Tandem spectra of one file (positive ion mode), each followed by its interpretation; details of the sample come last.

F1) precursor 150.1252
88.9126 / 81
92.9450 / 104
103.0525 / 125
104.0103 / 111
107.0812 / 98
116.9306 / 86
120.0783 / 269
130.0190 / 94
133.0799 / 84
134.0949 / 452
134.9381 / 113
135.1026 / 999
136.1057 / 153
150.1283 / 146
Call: Unknown. Observed at 1.0 min.

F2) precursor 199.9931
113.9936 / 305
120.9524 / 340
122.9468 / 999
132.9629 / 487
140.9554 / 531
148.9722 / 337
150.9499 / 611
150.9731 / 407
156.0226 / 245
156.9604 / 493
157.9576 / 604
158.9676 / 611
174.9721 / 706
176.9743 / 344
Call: Likely inorganic or metal-containing ion. Observed at 1.1 min.

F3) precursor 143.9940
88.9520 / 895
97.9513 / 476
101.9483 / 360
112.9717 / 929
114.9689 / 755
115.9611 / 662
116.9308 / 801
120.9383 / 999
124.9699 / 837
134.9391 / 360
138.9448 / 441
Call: Likely inorganic or metal-containing ion. Observed at 1.1 min.

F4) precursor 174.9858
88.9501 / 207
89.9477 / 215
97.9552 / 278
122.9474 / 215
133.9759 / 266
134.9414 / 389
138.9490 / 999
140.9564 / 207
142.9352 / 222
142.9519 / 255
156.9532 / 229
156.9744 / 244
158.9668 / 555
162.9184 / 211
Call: Likely inorganic or metal-containing ion. Observed at 1.1 min.

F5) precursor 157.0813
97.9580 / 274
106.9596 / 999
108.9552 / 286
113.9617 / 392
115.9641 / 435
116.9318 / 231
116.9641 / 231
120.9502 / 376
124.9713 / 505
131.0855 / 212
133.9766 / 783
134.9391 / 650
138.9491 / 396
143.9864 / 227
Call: No annotation. Observed at 1.1 min.

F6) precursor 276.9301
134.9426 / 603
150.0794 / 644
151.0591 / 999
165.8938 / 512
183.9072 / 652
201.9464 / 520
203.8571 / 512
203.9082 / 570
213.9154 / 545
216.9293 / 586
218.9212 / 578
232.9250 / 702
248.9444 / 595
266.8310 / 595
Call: Likely inorganic or metal-containing ion. Observed at 1.1 min.

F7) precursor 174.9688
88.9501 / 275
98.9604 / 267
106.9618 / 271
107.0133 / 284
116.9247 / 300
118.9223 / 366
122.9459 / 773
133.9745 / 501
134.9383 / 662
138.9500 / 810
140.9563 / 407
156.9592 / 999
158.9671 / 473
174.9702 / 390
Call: Likely inorganic or metal-containing ion. Observed at 1.2 min.

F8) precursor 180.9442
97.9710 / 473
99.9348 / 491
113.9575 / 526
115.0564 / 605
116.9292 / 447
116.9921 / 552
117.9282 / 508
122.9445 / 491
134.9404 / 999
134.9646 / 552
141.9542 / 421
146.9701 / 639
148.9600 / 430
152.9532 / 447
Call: Likely inorganic or metal-containing ion. Observed at 1.4 min.

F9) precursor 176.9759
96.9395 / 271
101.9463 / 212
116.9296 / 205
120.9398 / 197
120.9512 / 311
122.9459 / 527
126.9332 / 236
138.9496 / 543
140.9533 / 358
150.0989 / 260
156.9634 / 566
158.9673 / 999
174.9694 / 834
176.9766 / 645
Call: Likely inorganic or metal-containing ion. Observed at 1.4 min.

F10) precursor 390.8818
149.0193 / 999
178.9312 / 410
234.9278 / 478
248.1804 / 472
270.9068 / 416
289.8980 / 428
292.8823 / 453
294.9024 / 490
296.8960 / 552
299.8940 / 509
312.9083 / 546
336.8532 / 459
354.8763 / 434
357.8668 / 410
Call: Likely inorganic or metal-containing ion. Observed at 1.4 min.

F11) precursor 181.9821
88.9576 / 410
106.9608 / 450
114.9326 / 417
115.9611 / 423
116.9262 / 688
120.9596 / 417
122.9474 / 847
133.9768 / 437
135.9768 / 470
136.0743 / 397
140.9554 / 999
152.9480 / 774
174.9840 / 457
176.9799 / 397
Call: Likely inorganic or metal-containing ion. Observed at 1.5 min.

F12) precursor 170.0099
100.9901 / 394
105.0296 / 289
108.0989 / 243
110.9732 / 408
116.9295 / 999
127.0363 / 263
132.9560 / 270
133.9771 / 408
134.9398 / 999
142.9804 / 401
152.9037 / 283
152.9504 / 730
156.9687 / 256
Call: Likely inorganic or metal-containing ion. Observed at 1.5 min.

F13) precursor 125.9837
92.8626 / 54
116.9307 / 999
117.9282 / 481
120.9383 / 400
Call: Likely inorganic or metal-containing ion. Observed at 1.6 min.

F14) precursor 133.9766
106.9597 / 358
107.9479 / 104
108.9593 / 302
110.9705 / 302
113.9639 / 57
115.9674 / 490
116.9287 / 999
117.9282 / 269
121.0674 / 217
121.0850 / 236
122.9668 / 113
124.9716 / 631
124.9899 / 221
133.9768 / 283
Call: Likely inorganic or metal-containing ion. Observed at 1.6 min.

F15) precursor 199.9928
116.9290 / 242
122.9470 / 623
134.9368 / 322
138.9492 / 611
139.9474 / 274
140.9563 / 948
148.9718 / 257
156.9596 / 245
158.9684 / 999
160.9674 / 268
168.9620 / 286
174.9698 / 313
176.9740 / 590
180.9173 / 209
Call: Likely inorganic or metal-containing ion. Observed at 1.6 min.

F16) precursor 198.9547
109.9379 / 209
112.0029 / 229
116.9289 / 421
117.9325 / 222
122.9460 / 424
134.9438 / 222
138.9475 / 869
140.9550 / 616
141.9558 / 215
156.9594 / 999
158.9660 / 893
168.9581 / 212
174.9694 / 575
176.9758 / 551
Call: Likely inorganic or metal-containing ion. Observed at 1.7 min.

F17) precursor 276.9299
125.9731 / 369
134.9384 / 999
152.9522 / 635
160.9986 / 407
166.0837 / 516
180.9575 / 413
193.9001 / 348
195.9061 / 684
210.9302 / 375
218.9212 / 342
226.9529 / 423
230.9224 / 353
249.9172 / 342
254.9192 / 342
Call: Likely inorganic or metal-containing ion. Observed at 1.7 min.

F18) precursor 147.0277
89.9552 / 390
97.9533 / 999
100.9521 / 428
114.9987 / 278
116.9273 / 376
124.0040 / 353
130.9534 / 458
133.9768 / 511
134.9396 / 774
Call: Likely inorganic or metal-containing ion. Observed at 1.8 min.

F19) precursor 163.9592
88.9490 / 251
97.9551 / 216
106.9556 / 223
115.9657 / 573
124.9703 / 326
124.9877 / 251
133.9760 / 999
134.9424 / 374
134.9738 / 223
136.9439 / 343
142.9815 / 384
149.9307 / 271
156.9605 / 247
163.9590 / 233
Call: Likely inorganic or metal-containing ion. Observed at 1.8 min.

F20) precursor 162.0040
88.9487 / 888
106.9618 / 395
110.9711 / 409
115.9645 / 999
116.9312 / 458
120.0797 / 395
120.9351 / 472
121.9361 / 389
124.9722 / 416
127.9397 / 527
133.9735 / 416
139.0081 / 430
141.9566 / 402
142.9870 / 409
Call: Likely inorganic or metal-containing ion. Observed at 1.8 min.

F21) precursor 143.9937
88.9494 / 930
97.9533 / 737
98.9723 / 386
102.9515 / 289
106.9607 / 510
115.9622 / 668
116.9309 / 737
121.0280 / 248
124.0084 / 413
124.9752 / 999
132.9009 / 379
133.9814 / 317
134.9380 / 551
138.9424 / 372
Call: Likely inorganic or metal-containing ion. Observed at 1.9 min.

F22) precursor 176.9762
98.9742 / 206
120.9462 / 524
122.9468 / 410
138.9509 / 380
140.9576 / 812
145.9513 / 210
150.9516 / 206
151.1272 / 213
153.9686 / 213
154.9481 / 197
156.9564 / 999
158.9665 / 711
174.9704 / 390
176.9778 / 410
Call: Likely inorganic or metal-containing ion. Observed at 1.9 min.

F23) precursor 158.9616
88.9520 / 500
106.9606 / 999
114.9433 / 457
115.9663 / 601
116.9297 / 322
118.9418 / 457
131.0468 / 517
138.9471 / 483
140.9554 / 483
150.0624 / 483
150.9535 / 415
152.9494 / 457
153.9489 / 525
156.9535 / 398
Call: Likely inorganic or metal-containing ion. Observed at 1.9 min.

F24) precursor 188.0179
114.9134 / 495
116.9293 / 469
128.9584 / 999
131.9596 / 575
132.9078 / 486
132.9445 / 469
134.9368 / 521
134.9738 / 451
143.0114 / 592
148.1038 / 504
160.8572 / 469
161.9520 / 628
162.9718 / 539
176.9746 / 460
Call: Likely inorganic or metal-containing ion. Observed at 2.0 min.

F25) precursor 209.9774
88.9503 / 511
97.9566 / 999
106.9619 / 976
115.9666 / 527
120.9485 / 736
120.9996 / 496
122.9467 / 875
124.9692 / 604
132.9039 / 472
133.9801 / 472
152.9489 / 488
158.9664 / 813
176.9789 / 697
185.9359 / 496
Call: Likely inorganic or metal-containing ion. Observed at 2.0 min.

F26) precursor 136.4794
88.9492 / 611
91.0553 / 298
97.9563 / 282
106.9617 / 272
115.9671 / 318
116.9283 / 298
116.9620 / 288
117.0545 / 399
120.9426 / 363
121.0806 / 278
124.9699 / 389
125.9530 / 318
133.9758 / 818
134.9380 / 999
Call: Unknown. Observed at 2.0 min.

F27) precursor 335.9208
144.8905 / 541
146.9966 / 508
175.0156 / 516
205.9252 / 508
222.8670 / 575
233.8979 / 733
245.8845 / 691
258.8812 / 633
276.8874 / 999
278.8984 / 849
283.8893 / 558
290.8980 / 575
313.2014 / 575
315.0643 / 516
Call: Likely inorganic or metal-containing ion. Observed at 2.2 min.

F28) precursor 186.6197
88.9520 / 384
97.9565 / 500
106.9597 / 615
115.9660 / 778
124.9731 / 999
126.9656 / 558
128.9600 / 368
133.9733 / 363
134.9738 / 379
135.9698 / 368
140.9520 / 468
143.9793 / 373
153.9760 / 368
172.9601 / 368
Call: Likely inorganic or metal-containing ion. Observed at 2.3 min.

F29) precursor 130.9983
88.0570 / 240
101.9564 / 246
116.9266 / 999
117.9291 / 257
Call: Likely inorganic or metal-containing ion. Observed at 2.3 min.

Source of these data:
Acquired on: maXis
This injection: run type: blank
Study: CF sinusitis samples
Repository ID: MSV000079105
